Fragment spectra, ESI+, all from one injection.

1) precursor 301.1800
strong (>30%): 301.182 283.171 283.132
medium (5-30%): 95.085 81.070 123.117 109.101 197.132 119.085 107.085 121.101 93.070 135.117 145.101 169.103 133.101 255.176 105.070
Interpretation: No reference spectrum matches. No confident formula. By mass alone: 135.117 C10H15+, 123.117 C9H15+, 119.085 C9H11+, 109.101 C8H13+, 107.085 C8H11+, 105.070 C8H9+, 95.085 C7H11+, 93.070 C7H9+, 81.070 C6H9+. Retention time: 446 s.

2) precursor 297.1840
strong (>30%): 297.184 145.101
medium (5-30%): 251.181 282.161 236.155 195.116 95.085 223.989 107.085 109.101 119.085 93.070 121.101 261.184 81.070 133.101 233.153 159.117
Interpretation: Ion formula C20H25O2+; adduct and structure open. This scan alone may not settle the call. Estimated probability 0.96. Retention time: 473 s.
Peak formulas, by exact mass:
81.070 = C6H9+
93.070 = C7H9+
95.085 = C7H11+
107.085 = C8H11+
109.101 = C8H13+
119.085 = C9H11+
195.116 = C15H15+
233.153 = C15H21O2+ (loss of C5H4)
236.155 = C18H20+•
282.161 = C19H22O2+•
297.184 = precursor

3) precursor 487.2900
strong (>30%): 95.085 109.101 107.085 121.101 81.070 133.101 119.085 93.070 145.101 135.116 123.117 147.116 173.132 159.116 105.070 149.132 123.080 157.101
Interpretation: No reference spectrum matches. Formula candidates: C25H43O9+ (100% of fragment height). Under C25H43O9+: assigned ions: 173.132 C13H17+, 157.101 C12H13+, 149.132 C11H17+, 147.116 C11H15+, 135.116 C10H15+, 123.117 C9H15+, 123.080 C8H11O+, 119.085 C9H11+, 109.101 C8H13+, 107.085 C8H11+, 105.070 C8H9+, 95.085 C7H11+, 93.070 C7H9+, 81.070 C6H9+. Retention time: 598 s.

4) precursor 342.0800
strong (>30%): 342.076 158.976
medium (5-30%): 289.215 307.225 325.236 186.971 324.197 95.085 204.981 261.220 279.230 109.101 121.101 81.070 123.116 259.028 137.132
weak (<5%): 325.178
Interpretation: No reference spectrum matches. No confident formula. By mass alone: 137.132 C10H17+, 123.116 C9H15+, 109.101 C8H13+, 95.085 C7H11+, 81.070 C6H9+. Retention time: 596 s.

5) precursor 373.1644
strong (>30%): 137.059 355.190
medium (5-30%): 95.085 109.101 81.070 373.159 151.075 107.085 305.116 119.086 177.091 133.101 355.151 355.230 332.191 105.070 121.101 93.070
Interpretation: [M+H]+ of C21H24O6; probably arctigenin, COc1cc(CC2C(=O)OCC2Cc2ccc(OC)c(OC)c2)ccc1O or a near isomer. Estimated probability 0.90. Retention time: 478 s.
Structure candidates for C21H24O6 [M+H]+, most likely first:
arctigenin, COc1cc(CC2C(=O)OCC2Cc2ccc(OC)c(OC)c2)ccc1O: 0.15
something else: 0.85
Peak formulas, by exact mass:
81.070 = C6H9+
93.070 = C7H9+
95.085 = C7H11+
105.070 = C8H9+
107.085 = C8H11+
109.101 = C8H13+
119.086 = C9H11+
137.059 = C8H9O2+
151.075 = C9H11O2+
177.091 = C11H13O2+
305.116 = C20H17O3+ (loss of CH8O3)

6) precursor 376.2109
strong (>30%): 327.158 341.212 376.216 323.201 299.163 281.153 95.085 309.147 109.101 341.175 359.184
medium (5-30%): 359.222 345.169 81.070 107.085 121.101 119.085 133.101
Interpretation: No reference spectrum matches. No confident formula. Precursor loses NH3 to 359.184, CH5N to 345.169, H2O + NH3 to 341.175. By mass alone: 119.085 C9H11+, 109.101 C8H13+, 107.085 C8H11+, 95.085 C7H11+, 81.070 C6H9+. Retention time: 572 s.

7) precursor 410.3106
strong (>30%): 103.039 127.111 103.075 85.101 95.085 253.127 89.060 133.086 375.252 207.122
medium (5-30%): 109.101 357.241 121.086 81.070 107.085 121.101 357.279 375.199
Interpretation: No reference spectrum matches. Formula candidates: C20H44NO7+ (79% of fragment height). If right, neutral C20H40O7, [M+NH4]+. Under C20H44NO7+: main product ions: 253.127 C10H21O7+, 207.122 C9H19O5+, 127.111 C8H15O+, 109.101 C8H13+, 107.085 C8H11+, 103.075 C5H11O2+, 103.039 C4H7O3+, 95.085 C7H11+, 89.060 C4H9O2+, 85.101 C6H13+, 81.070 C6H9+. Retention time: 609 s.

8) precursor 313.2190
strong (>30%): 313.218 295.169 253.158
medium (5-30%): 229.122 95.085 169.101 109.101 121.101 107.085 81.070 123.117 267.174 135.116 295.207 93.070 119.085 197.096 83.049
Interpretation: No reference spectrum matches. No confident formula. Precursor loses H2O to 295.207. By mass alone: 135.116 C10H15+, 123.117 C9H15+, 109.101 C8H13+, 107.085 C8H11+, 95.085 C7H11+, 93.070 C7H9+, 83.049 C5H7O+, 81.070 C6H9+. Retention time: 566 s.

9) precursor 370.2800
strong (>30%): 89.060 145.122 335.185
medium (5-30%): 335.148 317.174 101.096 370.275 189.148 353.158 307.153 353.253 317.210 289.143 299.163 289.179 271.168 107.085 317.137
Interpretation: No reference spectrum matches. No confident formula. Precursor loses NH3 to 353.253. By mass alone: 145.122 C8H17O2+, 107.085 C8H11+, 101.096 C6H13O+, 89.060 C4H9O2+. Retention time: 397 s.

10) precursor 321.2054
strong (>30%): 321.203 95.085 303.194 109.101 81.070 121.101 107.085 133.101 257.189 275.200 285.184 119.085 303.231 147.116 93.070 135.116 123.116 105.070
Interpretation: Ion formula C19H29O4+; adduct and structure open. This scan alone may not settle the call. Estimated probability 0.98. Retention time: 570 s.
Peak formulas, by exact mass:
81.070 = C6H9+
93.070 = C7H9+
95.085 = C7H11+
105.070 = C8H9+
107.085 = C8H11+
109.101 = C8H13+
119.085 = C9H11+
123.116 = C9H15+
135.116 = C10H15+
147.116 = C11H15+
257.189 = C18H25O+ (loss of CH2O2 + H2O)
275.200 = C18H27O2+ (loss of CH2O2)
285.184 = C19H25O2+ (loss of 2 H2O)
303.194 = C19H27O3+ (loss of H2O)
321.203 = precursor

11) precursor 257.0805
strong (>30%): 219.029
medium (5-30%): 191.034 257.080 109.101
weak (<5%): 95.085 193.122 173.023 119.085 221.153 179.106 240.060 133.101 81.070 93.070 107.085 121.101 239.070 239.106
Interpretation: Best ion formula, uncertain: C15H13O4+. Some main peaks are unassigned, so the spectrum may be mixed. Retention time: 389 s.

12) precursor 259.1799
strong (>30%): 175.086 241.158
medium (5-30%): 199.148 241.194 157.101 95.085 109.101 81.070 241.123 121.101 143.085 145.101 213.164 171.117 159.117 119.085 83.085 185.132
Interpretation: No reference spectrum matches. No confident formula. By mass alone: 171.117 C13H15+, 157.101 C12H13+, 143.085 C11H11+, 119.085 C9H11+, 109.101 C8H13+, 95.085 C7H11+, 83.085 C6H11+, 81.070 C6H9+. Retention time: 612 s.

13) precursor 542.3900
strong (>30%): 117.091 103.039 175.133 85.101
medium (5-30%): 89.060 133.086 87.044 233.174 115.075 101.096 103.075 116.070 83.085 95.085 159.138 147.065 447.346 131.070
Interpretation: [M+NH4]+ of C26H52O10; a weak lead is CCCCCCCCCCOCCOCCOCCOCCOCCOCCOCCOCC(=O)O or something close to it. Estimated probability 0.53. Retention time: 607 s.
Structure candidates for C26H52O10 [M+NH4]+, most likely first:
CCCCCCCCCCOCCOCCOCCOCCOCCOCCOCCOCC(=O)O: 0.53
something else: 0.47
Peak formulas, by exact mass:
83.085 = C6H11+
85.101 = C6H13+
87.044 = C4H7O2+
89.060 = C4H9O2+
95.085 = C7H11+
101.096 = C6H13O+
103.039 = C4H7O3+
103.075 = C5H11O2+
115.075 = C6H11O2+
117.091 = C6H13O2+
131.070 = C6H11O3+
147.065 = C6H11O4+
159.138 = C9H19O2+
175.133 = C9H19O3+
233.174 = C12H25O4+

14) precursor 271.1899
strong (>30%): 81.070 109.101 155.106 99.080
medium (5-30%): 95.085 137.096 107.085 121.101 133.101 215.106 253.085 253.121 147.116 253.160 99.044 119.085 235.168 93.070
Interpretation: Ion C15H27O4+, likely [M+H]+ of C15H26O4; structure open. Estimated probability 0.83. Retention time: 433 s.
Peak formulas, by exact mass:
81.070 = C6H9+
93.070 = C7H9+
95.085 = C7H11+
99.044 = C5H7O2+
99.080 = C6H11O+
107.085 = C8H11+
109.101 = C8H13+
119.085 = C9H11+
137.096 = C9H13O+
147.116 = C11H15+
155.106 = C9H15O2+
235.168 = C15H23O2+ (loss of 2 H2O)

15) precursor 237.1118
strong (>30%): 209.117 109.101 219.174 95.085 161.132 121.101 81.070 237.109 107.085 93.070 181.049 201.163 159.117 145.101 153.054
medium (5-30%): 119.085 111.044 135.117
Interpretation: Ion formula C13H17O4+; adduct and structure open. This scan alone may not settle the call. Estimated probability 0.97. Retention time: 603 s.
Peak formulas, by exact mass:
81.070 = C6H9+
93.070 = C7H9+
95.085 = C7H11+
107.085 = C8H11+
109.101 = C8H13+
111.044 = C6H7O2+
119.085 = C9H11+
135.117 = C10H15+
153.054 = C8H9O3+ (loss of C5H8O)
181.049 = C9H9O4+ (loss of C4H8)
209.117 = C12H17O3+ (loss of CO)
